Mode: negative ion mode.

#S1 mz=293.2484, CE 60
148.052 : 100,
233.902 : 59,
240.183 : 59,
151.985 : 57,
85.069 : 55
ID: Ion formula probably C19H33O2-. Much of the strong signal is not assigned to this ion. RT = 7.5 min

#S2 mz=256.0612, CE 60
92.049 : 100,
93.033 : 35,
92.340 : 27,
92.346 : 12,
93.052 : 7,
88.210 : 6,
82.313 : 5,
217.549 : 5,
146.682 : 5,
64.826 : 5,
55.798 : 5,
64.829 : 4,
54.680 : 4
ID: Ion formula probably C14H10NO4-. RT = 6.3 min

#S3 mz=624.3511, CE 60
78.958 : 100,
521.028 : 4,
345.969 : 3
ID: Ion formula probably C29H55NO11P-. Much of the strong signal is not assigned to this ion. RT = 8.1 min

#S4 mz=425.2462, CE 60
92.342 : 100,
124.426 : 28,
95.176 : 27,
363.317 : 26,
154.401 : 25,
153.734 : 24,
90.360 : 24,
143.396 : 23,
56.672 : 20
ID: Ion formula probably C24H38ClO4-. This ion alone may not settle the call. Much of the strong signal is not assigned to this ion. RT = 6.0 min

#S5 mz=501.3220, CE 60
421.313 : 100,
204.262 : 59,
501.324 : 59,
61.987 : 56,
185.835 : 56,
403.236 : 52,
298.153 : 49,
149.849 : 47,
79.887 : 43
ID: Ion formula probably C30H45O6-. Much of the strong signal is not assigned to this ion. RT = 6.1 min

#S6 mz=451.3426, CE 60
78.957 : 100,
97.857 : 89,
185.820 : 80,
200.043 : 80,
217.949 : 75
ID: Ion formula probably C27H47O5-. Much of the strong signal is not assigned to this ion. RT = 8.2 min

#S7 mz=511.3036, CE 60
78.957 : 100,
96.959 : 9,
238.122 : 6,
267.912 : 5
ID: Ion formula probably C24H48O9P-. Much of the strong signal is not assigned to this ion. RT = 8.8 min

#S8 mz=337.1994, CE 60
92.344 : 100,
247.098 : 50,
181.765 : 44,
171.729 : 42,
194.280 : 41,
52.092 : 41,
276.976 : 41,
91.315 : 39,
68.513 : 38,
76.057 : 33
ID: Ion formula probably C17H30NaO5-. This ion alone may not settle the call. Much of the strong signal is not assigned to this ion. RT = 9.2 min

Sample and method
Sample origin: Rattus norvegicus
Mass spectrometer: Thermo Q Exactive Orbitrap
Time: 2 weeks
Treatment: Rhododendron molle extract
Health: CCl4-induced liver fibrosis
Material: feces
Dose: 0.315 g/kg body weight
Sample metadata: concentration: 0.315g/kg (body weight)
Data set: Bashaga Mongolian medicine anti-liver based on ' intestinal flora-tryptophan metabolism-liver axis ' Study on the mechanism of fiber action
